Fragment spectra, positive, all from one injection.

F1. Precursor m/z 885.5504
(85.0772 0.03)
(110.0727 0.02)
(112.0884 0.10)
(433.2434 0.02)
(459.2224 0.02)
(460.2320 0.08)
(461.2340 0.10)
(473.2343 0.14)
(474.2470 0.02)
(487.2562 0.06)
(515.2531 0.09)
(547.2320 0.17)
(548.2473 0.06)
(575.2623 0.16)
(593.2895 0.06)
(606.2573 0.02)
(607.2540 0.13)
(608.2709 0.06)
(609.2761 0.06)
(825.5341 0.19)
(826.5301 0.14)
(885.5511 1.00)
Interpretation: Best ion formula, uncertain: C55H73N4O6+. A better scan would help confirm this. (p = 0.81). Retention 6.2 min.
Chance of each structure for C55H72N4O6 [M+H]+: C=CC1=C(C)C2=NC1=CC1=NC(=C(CC)C1=CO)C=C1N=C3C(=C1C)C(=O)C(C(=O)OC)C3=C1NC(=C2)C(C)C1CCC(=O)OCC=C(C)CCCC(C)CCCC(C)CCCC(C)C, p=0.04 | CCC1c2cc3[nH]c4c(c3C)C(=O)C(C(=O)OC)=c4c3nc(cc4[nH]c(cc(n2)C1C)c(=C(C)O)c4C)C(C)C3CCC(=O)OCC=C(C)CCCC(C)CCC=C(C)CCC=C(C)C, p=0.04 | C=Cc1c(C)c2cc3nc(c4c5[nH]c(cc6nc(cc1[nH]2)C(C)=C6CC)c(C)c5C(=O)C4C(=O)OC)C(CCC(=O)OCC=C(C)CCCC(C)CCC(=O)C(C)CCCC(C)C)C3C (in silico), p=0.03 | something else, p=0.89

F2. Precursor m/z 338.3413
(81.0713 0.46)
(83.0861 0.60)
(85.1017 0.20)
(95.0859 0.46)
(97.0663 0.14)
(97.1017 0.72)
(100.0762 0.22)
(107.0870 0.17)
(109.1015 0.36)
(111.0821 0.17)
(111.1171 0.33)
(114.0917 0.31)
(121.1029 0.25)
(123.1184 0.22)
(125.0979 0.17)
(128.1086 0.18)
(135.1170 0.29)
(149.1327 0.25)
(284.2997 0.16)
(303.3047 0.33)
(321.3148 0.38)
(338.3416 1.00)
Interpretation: Losses from the precursor: NH3 to 321.3148, H2O + NH3 to 303.3047. Likely formula C22H43NO ([M+H]+, ion C22H44NO+). Class: Fatty Acyls. (p = 0.97). Retention 6.2 min.

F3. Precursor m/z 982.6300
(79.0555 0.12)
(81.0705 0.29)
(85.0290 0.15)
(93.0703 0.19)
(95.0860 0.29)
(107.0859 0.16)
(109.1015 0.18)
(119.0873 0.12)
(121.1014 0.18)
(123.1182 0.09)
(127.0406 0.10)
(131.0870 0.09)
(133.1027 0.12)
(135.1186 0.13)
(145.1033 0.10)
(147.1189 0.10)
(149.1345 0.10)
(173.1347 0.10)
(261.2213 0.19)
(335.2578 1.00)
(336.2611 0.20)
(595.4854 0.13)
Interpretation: Low-mass fragments fit 95.0860 C7H11+, 93.0703 C7H9+, 81.0705 C6H9+. Retention 6.2 min.

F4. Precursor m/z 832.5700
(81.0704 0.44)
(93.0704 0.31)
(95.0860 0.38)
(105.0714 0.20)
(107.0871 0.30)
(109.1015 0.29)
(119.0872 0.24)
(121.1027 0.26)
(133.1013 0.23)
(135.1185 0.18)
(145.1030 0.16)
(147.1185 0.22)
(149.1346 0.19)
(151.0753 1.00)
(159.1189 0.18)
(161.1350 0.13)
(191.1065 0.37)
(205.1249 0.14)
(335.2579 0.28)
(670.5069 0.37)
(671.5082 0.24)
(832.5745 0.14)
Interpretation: Low-mass fragments fit 95.0860 C7H11+, 93.0704 C7H9+, 81.0704 C6H9+. Retention 6.3 min.

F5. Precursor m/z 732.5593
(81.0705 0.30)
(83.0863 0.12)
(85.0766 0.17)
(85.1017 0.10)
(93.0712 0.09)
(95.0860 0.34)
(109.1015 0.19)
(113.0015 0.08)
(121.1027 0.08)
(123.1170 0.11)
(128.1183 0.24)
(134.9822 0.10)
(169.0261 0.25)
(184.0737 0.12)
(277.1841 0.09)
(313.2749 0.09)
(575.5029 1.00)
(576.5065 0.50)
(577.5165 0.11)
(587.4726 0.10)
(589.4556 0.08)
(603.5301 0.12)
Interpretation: Best ion formula, uncertain: C40H78NO10+. A better scan would help confirm this. (p = 0.70). Retention 6.2 min.

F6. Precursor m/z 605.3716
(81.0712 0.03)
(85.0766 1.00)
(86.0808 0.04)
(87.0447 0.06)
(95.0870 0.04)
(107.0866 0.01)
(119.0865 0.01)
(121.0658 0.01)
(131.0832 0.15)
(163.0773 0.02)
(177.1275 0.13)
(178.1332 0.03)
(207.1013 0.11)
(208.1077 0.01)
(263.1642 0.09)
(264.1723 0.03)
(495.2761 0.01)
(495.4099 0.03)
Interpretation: Low-mass fragments fit 87.0447 C4H7O2+, 85.0766 C4H9N2+. Retention 6.2 min.

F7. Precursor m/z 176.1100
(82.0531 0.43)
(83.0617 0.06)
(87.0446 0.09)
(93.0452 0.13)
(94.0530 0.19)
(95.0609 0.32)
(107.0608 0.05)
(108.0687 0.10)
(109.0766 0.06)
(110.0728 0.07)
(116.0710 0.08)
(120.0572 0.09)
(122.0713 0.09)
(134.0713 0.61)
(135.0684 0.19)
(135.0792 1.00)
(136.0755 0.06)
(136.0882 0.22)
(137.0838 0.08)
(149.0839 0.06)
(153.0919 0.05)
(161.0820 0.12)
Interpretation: No annotation. Retention 6.2 min.

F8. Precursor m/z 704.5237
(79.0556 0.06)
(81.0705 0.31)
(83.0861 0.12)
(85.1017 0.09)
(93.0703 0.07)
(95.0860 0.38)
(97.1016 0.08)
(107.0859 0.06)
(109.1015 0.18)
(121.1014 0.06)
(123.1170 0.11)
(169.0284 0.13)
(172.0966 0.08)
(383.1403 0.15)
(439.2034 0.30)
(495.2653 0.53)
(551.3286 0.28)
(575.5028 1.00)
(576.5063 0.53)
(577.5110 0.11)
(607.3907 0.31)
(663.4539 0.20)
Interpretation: [M+NH4]+ of C38H71O8P; a weak lead is CCCCC=CCC=CCCCCCCCC(=O)OC(COC(=O)CCCCCCCCCCCCCCCC)COP(=O)(O)OC or something close to it. Class: Glycerophospholipids. (p = 0.52). Retention 6.1 min.
Chance of each structure for C38H71O8P [M+NH4]+: CCCCCC=CCC=CCCCCCCCC(=O)OC(COC(=O)CCCCCCCCCCCCCCC)COP(=O)(O)OC, p=0.30 | CCCCC=CCC=CCCCCCCCC(=O)OC(COC(=O)CCCCCCCCCCCCCCCC)COP(=O)(O)OC, p=0.04 | something else, p=0.66

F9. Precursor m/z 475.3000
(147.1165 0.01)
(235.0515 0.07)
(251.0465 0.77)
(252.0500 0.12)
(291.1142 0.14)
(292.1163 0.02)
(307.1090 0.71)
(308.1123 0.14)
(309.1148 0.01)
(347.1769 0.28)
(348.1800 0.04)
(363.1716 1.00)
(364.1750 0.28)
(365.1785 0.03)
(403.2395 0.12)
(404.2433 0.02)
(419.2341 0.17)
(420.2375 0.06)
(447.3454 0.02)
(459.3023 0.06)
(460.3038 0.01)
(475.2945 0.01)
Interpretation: Likely formula C28H43O4P ([M+H]+, ion C28H44O4P+). Class: Organic phosphoric acids and derivatives. (p = 0.89). Retention 6.1 min.
Chance of each structure for C28H43O4P [M+H]+: bis(2,4-ditert-butylphenyl) hydrogen phosphate, CC(C)(C)c1ccc(OP(=O)(O)Oc2ccc(C(C)(C)C)cc2C(C)(C)C)c(C(C)(C)C)c1, p=0.30 | bis(2,6-ditert-butylphenyl) hydrogen phosphate, CC(C)(C)c1cccc(C(C)(C)C)c1OP(=O)(O)Oc1c(C(C)(C)C)cccc1C(C)(C)C, p=0.07 | CC(C)(C)CC(C)(C)c1ccc(OP(=O)(O)Oc2ccc(C(C)(C)CC(C)(C)C)cc2)cc1, p=0.04 | bis(3,5-ditert-butylphenyl) hydrogen phosphate, CC(C)(C)c1cc(OP(=O)(O)Oc2cc(C(C)(C)C)cc(C(C)(C)C)c2)cc(C(C)(C)C)c1, p=0.03 | something else, p=0.56

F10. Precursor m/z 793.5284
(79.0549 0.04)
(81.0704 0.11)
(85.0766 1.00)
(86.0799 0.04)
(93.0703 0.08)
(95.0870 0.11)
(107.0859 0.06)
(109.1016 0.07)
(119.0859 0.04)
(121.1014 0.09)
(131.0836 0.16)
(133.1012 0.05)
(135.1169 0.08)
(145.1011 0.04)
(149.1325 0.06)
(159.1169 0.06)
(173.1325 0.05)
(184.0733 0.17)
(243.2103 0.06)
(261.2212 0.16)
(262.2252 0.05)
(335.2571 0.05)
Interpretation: Low-mass fragments fit 93.0703 C7H9+, 85.0766 C4H9N2+, 81.0704 C6H9+. Retention 6.1 min.

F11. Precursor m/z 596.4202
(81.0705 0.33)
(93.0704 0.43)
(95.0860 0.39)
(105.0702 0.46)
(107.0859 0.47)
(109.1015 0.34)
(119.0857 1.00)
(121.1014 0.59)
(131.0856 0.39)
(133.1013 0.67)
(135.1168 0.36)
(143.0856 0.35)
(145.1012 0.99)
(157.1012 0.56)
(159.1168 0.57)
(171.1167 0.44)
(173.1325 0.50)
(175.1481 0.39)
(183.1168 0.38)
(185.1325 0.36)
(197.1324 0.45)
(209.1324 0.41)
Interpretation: Low-mass fragments fit 145.1012 C11H13+, 133.1013 C10H13+, 119.0857 C9H11+. Retention 6.2 min.

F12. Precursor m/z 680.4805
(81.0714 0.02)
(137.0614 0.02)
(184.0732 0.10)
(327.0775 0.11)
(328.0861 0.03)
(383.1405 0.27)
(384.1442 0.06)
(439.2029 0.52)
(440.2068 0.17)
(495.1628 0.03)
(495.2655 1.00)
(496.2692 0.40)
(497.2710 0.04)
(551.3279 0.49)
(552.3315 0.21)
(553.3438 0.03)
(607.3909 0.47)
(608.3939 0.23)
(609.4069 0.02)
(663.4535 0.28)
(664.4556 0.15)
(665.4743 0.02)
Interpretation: Losses from the precursor: NH3 to 663.4535. [M+NH4]+ of C42H63O4P, probably Tris(2,4-di-tert-butylphenyl)phosphate, CC(C)(C)c1ccc(OP(=O)(Oc2ccc(C(C)(C)C)cc2C(C)(C)C)Oc2ccc(C(C)(C)C)cc2C(C)(C)C)c(C(C)(C)C)c1. (p = 0.85). Retention 6.2 min.
Chance of each structure for C42H63O4P [M+NH4]+: Tris(2,4-di-tert-butylphenyl)phosphate, CC(C)(C)c1ccc(OP(=O)(Oc2ccc(C(C)(C)C)cc2C(C)(C)C)Oc2ccc(C(C)(C)C)cc2C(C)(C)C)c(C(C)(C)C)c1, p=0.85 | something else, p=0.15

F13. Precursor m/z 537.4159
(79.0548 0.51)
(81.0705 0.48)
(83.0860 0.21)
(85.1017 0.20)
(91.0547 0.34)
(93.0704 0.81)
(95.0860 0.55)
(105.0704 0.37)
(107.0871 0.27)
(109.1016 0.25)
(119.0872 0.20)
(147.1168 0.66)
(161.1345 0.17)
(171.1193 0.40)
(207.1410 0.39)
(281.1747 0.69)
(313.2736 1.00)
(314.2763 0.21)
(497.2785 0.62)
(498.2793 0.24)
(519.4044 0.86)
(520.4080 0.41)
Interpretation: Losses from the precursor: H2O to 519.4044. Best ion formula, uncertain: C32H57O6+. Retention 6.2 min.

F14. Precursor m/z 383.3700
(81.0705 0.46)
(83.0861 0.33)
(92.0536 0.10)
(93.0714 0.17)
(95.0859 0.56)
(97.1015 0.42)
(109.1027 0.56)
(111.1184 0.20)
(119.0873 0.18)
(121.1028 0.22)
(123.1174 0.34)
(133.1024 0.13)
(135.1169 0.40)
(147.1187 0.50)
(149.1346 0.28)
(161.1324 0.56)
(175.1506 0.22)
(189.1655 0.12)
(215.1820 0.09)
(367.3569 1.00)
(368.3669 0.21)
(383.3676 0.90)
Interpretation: Low-mass fragments fit 161.1324 C12H17+, 95.0859 C7H11+, 81.0705 C6H9+. Retention 6.2 min.

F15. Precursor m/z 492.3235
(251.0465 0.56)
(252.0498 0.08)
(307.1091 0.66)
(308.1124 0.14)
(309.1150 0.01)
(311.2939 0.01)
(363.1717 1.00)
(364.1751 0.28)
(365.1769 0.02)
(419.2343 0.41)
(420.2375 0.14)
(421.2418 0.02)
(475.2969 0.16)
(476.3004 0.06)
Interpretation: Losses from the precursor: NH3 to 475.2969. Tentatively bis(2,4-ditert-butylphenyl) hydrogen phosphate, CC(C)(C)c1ccc(OP(=O)(O)Oc2ccc(C(C)(C)C)cc2C(C)(C)C)c(C(C)(C)C)c1 (C28H43O4P, [M+NH4]+). Class: Organic phosphoric acids and derivatives. (p = 0.64). Retention 6.1 min.
Chance of each structure for C28H43O4P [M+NH4]+: bis(2,4-ditert-butylphenyl) hydrogen phosphate, CC(C)(C)c1ccc(OP(=O)(O)Oc2ccc(C(C)(C)C)cc2C(C)(C)C)c(C(C)(C)C)c1, p=0.64 | bis(2,6-ditert-butylphenyl) hydrogen phosphate, CC(C)(C)c1cccc(C(C)(C)C)c1OP(=O)(O)Oc1c(C(C)(C)C)cccc1C(C)(C)C, p=0.04 | bis(3,5-ditert-butylphenyl) hydrogen phosphate, CC(C)(C)c1cc(OP(=O)(O)Oc2cc(C(C)(C)C)cc(C(C)(C)C)c2)cc(C(C)(C)C)c1, p=0.03 | something else, p=0.29

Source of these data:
Organism: Zea mays
Acquired on: Q-Exactive
Health: healthy
Method: Q-Exactive LC-MS/MS
Project: 3D-Maize I
Tags: Maize, Metabolomics, LC-MS/MS
MassIVE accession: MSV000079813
